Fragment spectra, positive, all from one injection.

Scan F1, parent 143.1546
25-100% | 84.960	100.112 [C6H14N+ loss of C2H5N]	114.115
5-25% | 72.081 [C4H10N+ loss of C4H9N]	85.076 [C4H9N2+ loss of C4H10]	98.060	98.097 [C6H12N+ loss of C2H7N]	102.970	115.119	120.024	121.966	143.155 [C8H19N2+ (precursor)]
0-5% | 97.008	103.956
Ion C8H19N2+, likely [M+H]+ of C8H18N2; structure open. Elutes at 3.0 min.

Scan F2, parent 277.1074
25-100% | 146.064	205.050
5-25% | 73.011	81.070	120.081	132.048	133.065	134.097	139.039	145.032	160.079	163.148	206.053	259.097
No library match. Formula: undetermined. Fragments with one fitting formula: 139.039 C7H7O3+, 134.097 C9H12N+, 120.081 C8H10N+, 81.070 C6H9+. Elutes at 3.0 min.

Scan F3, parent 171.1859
25-100% | 100.112 [C6H14N+ loss of C4H9N]	142.147
5-25% | 72.045	72.081 [C4H10N+ loss of C6H13N]	86.097 [C5H12N+ loss of C5H11N]	89.071	101.116	113.108 [C6H13N2+ loss of C4H10]	130.967	143.150	148.977	171.186 [C10H23N2+ (precursor)]
0-5% | 88.953	128.144 [C8H18N+ loss of C2H5N]
Ion C10H23N2+, likely [M+H]+ of C10H22N2; structure open. Elutes at 3.1 min.
Possible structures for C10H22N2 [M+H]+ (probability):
  N,N,N',N'-tetraethylethene-1,2-diamine, CCN(C=CN(CC)CC)CC, p=0.17
  none of these, p=0.83

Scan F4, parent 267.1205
25-100% | 267.121 [C12H20NaO5+ (precursor)]
0-5% | 81.070 [C6H9+]	91.889	95.049 [C6H7O+]	95.086 [C7H11+]	107.086 [C8H11+]	120.045	133.102 [C10H13+]	146.064	149.096 [C10H13O+]	203.107	207.102 [C12H15O3+ loss of H5NaO2]	249.113	249.149
Best ion formula, uncertain: C12H20NaO5+. This ion alone may not settle the call. Elutes at 3.2 min.

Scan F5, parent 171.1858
25-100% | 100.112 [C6H14N+ loss of C4H9N]	142.147
5-25% | 72.045	72.081 [C4H10N+ loss of C6H13N]	86.097 [C5H12N+ loss of C5H11N]	89.071	113.108 [C6H13N2+ loss of C4H10]	128.144 [C8H18N+ loss of C2H5N]	143.150	148.977	171.186 [C10H23N2+ (precursor)]
0-5% | 88.953	101.116	130.967
Ion C10H23N2+, likely [M+H]+ of C10H22N2; structure open. Elutes at 3.3 min.
Possible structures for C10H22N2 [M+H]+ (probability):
  N,N,N',N'-tetraethylethene-1,2-diamine, CCN(C=CN(CC)CC)CC, p=0.17
  none of these, p=0.83

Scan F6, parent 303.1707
25-100% | 180.102 [C10H14NO2+]
5-25% | 81.070 [C6H9+]	124.076 [C7H10NO+]	181.106
0-5% | 67.055 [C5H7+]	95.086 [C7H11+]	109.101	121.101	133.065 [C9H9O+]	133.102	138.092	147.117	165.055	303.171 [C17H23N2O3+ (precursor)]
Best ion formula, uncertain: C17H23N2O3+. Elutes at 3.4 min.

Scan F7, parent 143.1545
25-100% | 84.960	100.112 [C6H14N+ loss of C2H5N]	114.115
5-25% | 72.081 [C4H10N+ loss of C4H9N]	85.076 [C4H9N2+ loss of C4H10]	98.060	98.097 [C6H12N+ loss of C2H7N]	102.970	103.956	115.119	120.024	121.966	143.155 [C8H19N2+ (precursor)]
0-5% | 120.981
Ion C8H19N2+, likely [M+H]+ of C8H18N2; structure open. Elutes at 3.4 min.

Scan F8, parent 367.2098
25-100% | 367.209 [C18H32NaO6+ (precursor)]
5-25% | 137.060 [C8H9O2+]	352.187
0-5% | 81.070 [C6H9+]	95.086 [C7H11+]	123.044 [C7H7O2+]	145.101 [C11H13+]	184.170	202.084	245.102 [C11H17O6+]	287.055	306.207	322.164	331.189
Best ion formula, uncertain: C18H32NaO6+. A better scan would help confirm this. Elutes at 3.4 min.

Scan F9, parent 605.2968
25-100% | 180.102 [C10H14NO2+]	299.139 [C17H19N2O3+]	301.155 [C17H21N2O3+]	315.134 [C17H19N2O4+]
5-25% | 151.039 [C8H7O3+]	166.087 [C9H12NO2+]	255.149 [C16H19N2O+]	300.142	302.159	303.171 [C17H23N2O3+]	317.150 [C17H21N2O4+]	353.101	462.202 [C26H28N3O5+]	464.218 [C26H30N3O5+]
Best ion formula, uncertain: C33H41N4O7+. Class: Tetrapyrroles and derivatives. Elutes at 3.5 min.

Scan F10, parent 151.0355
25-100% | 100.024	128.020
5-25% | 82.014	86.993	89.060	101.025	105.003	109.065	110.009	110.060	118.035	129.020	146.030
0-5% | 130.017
Reads as magnesium adduct ion (MgC5H7N2O2+). Elutes at 3.6 min.

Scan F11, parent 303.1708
25-100% | 180.102 [C10H14NO2+]
5-25% | 124.076 [C7H10NO+]	181.106	201.055 [C12H9O3+]
0-5% | 95.086 [C7H11+]	105.070	121.101	138.092	145.102	147.117	303.171 [C17H23N2O3+ (precursor)]
Best ion formula, uncertain: C17H23N2O3+. Elutes at 3.6 min.

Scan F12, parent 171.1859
25-100% | 100.112 [C6H14N+ loss of C4H9N]	142.147
5-25% | 72.045	72.081 [C4H10N+ loss of C6H13N]	86.097 [C5H12N+ loss of C5H11N]	89.071	101.116	113.108 [C6H13N2+ loss of C4H10]	143.150	171.186 [C10H23N2+ (precursor)]
0-5% | 88.953	128.144	130.967	148.977
Ion C10H23N2+, likely [M+H]+ of C10H22N2; structure open. Elutes at 3.7 min.
Possible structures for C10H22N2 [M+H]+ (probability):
  N,N,N',N'-tetraethylethene-1,2-diamine, CCN(C=CN(CC)CC)CC, p=0.17
  none of these, p=0.83

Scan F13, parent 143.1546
25-100% | 72.081 [C4H10N+ loss of C4H9N]	84.960	100.112 [C6H14N+ loss of C2H5N]	114.115	121.966
5-25% | 79.018	85.076 [C4H9N2+ loss of C4H10]	86.097 [C5H12N+ loss of C3H7N]	98.060	98.097 [C6H12N+ loss of C2H7N]	102.970	103.956	120.024	143.155 [C8H19N2+ (precursor)]
Ion C8H19N2+, likely [M+H]+ of C8H18N2; structure open. Elutes at 3.8 min.

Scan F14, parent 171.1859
25-100% | 100.112 [C6H14N+ loss of C4H9N]	142.147
5-25% | 67.055 [C5H7+]	72.045	72.081 [C4H10N+ loss of C6H13N]	86.097 [C5H12N+ loss of C5H11N]	89.071	109.101	113.108 [C6H13N2+ loss of C4H10]	143.150	171.186 [C10H23N2+ (precursor)]
0-5% | 101.116	128.144 [C8H18N+ loss of C2H5N]	148.977
Ion C10H23N2+, likely [M+H]+ of C10H22N2; structure open. Elutes at 3.9 min.
Possible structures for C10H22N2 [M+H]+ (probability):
  N,N,N',N'-tetraethylethene-1,2-diamine, CCN(C=CN(CC)CC)CC, p=0.17
  none of these, p=0.83

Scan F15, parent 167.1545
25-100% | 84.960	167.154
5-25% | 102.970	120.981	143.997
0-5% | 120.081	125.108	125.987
Best ion formula, uncertain: C10H19N2+. This spectrum alone may not be enough to confirm it. Much of the strong signal is not assigned to this ion. Elutes at 3.9 min.

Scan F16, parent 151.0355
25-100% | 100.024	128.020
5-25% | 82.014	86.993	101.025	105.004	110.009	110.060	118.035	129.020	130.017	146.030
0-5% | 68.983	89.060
Reads as magnesium adduct ion (MgC5H7N2O2+). Elutes at 4.0 min.

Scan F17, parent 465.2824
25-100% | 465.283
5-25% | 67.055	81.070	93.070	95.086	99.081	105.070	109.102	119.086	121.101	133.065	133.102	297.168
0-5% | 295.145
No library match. Tentative formulas, best first: C30H41O2S+ (91% of fragment height); C24H42NaO7+ (91% of fragment height). Fragments with one fitting formula: 133.102 C10H13+, 121.101 C9H13+, 119.086 C9H11+, 109.102 C8H13+, 105.070 C8H9+, 99.081 C6H11O+, 95.086 C7H11+, 93.070 C7H9+, 81.070 C6H9+, 67.055 C5H7+. Elutes at 4.1 min.

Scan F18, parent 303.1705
25-100% | 180.102 [C10H14NO2+]
5-25% | 124.076 [C7H10NO+]	175.039 [C10H7O3+]	176.043	181.106
0-5% | 138.092	303.171 [C17H23N2O3+ (precursor)]
Best ion formula, uncertain: C17H23N2O3+. Elutes at 4.2 min.

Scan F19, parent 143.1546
25-100% | 72.081 [C4H10N+ loss of C4H9N]	84.960	100.112 [C6H14N+ loss of C2H5N]	114.115	121.966
5-25% | 62.929	85.076 [C4H9N2+ loss of C4H10]	86.097 [C5H12N+ loss of C3H7N]	98.060	98.097 [C6H12N+ loss of C2H7N]	102.970	103.956	120.024	143.155 [C8H19N2+ (precursor)]
Ion C8H19N2+, likely [M+H]+ of C8H18N2; structure open. Elutes at 4.2 min.

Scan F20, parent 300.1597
25-100% | 112.076 [C6H10NO+]	169.065 [C12H9O+]	215.071 [C13H11O3+ loss of C5H11N]
5-25% | 69.070 [C5H9+]	84.081 [C5H10N+]	86.097 [C5H12N+]	131.050 [C9H7O+]	141.070 [C11H9+]	164.107 [C10H14NO+]	175.039 [C10H7O3+]	187.076 [C12H11O2+]	197.060 [C13H9O2+]	216.074	300.160 [C18H22NO3+ (precursor)]
[M+H]+ of C18H21NO3; best candidate, uncertain: O=C(C=CC=CC=Cc1ccc(O)c(O)c1)N1CCCCC1. Elutes at 4.2 min.
Possible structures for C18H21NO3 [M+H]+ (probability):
  O=C(C=CC=CC=Cc1ccc(O)c(O)c1)N1CCCCC1, p=0.56
  none of these, p=0.44

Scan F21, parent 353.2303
25-100% | 353.230 [C18H34NaO5+ (precursor)]
5-25% | 81.070 [C6H9+]	95.086 [C7H11+]	107.086 [C8H11+]	119.086 [C9H11+]	121.101 [C9H13+]	135.117 [C10H15+]	147.117 [C11H15+]	173.133 [C13H17+]	175.148 [C13H19+]	231.174 [C16H23O+]	249.185 [C16H25O2+]
0-5% | 105.070 [C8H9+]	133.101 [C10H13+]
Best ion formula, uncertain: C18H34NaO5+. A better scan would help confirm this. Elutes at 4.2 min.

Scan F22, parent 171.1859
25-100% | 100.112 [C6H14N+ loss of C4H9N]	142.147
5-25% | 72.045	72.081 [C4H10N+ loss of C6H13N]	86.097 [C5H12N+ loss of C5H11N]	88.953	89.071	101.116	113.107 [C6H13N2+ loss of C4H10]	143.150	171.186 [C10H23N2+ (precursor)]
0-5% | 128.144 [C8H18N+ loss of C2H5N]	148.977
Ion C10H23N2+, likely [M+H]+ of C10H22N2; structure open. Elutes at 4.2 min.
Possible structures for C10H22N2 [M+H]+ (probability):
  N,N,N',N'-tetraethylethene-1,2-diamine, CCN(C=CN(CC)CC)CC, p=0.17
  none of these, p=0.83

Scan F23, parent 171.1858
25-100% | 100.112 [C6H14N+ loss of C4H9N]	142.147
5-25% | 72.045	72.081 [C4H10N+ loss of C6H13N]	86.097 [C5H12N+ loss of C5H11N]	88.953	89.071	113.107 [C6H13N2+ loss of C4H10]	128.144 [C8H18N+ loss of C2H5N]	143.150	171.186 [C10H23N2+ (precursor)]
0-5% | 83.086	101.116	109.101
Ion C10H23N2+, likely [M+H]+ of C10H22N2; structure open. Elutes at 4.4 min.
Possible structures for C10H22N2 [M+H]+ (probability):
  N,N,N',N'-tetraethylethene-1,2-diamine, CCN(C=CN(CC)CC)CC, p=0.17
  none of these, p=0.83

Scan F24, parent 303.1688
25-100% | 180.102 [C10H14NO2+]
5-25% | 124.076 [C7H10NO+]	181.106
0-5% | 138.092	303.170 [C17H23N2O3+ (precursor)]
Ion C17H23N2O3+, likely [M+H]+ of C17H22N2O3; structure open. Elutes at 4.4 min.

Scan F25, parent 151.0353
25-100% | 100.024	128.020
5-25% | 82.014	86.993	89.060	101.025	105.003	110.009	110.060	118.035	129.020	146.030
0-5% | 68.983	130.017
Reads as magnesium adduct ion (MgC5H7N2O2+). Elutes at 4.5 min.

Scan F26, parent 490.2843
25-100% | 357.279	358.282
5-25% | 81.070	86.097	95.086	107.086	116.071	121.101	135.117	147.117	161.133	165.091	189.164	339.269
Composition C24H44NO7S+; not identified further. Elutes at 4.5 min.

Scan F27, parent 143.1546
25-100% | 72.081 [C4H10N+ loss of C4H9N]	84.960	98.097 [C6H12N+ loss of C2H7N]	100.112 [C6H14N+ loss of C2H5N]	114.115	121.966
5-25% | 62.930	79.018	85.076 [C4H9N2+ loss of C4H10]	98.060	102.970	103.956	120.024	143.155 [C8H19N2+ (precursor)]
Best ion formula, uncertain: C8H19N2+. Elutes at 4.6 min.

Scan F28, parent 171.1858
25-100% | 100.112 [C6H14N+ loss of C4H9N]	142.147
5-25% | 72.045	72.081 [C4H10N+ loss of C6H13N]	86.097 [C5H12N+ loss of C5H11N]	88.953	89.071	101.116	113.108 [C6H13N2+ loss of C4H10]	128.144 [C8H18N+ loss of C2H5N]	143.150	171.186 [C10H23N2+ (precursor)]
0-5% | 83.086	150.014
Ion C10H23N2+, likely [M+H]+ of C10H22N2; structure open. Elutes at 4.6 min.
Possible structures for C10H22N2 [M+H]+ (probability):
  N,N,N',N'-tetraethylethene-1,2-diamine, CCN(C=CN(CC)CC)CC, p=0.17
  none of these, p=0.83

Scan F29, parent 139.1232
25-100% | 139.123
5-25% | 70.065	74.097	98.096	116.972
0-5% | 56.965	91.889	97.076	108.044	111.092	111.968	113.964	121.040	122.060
Best ion formula, uncertain: C8H15N2+. A better scan would help confirm this. Elutes at 4.6 min.

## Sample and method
Source: Homo sapiens
Instrument: Q Exactive
Preparation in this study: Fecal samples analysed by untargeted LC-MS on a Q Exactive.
Material: feces
Clinical group: inflammatory bowel disease
Data set: IBD Stool Samples Metabolomics
Tags: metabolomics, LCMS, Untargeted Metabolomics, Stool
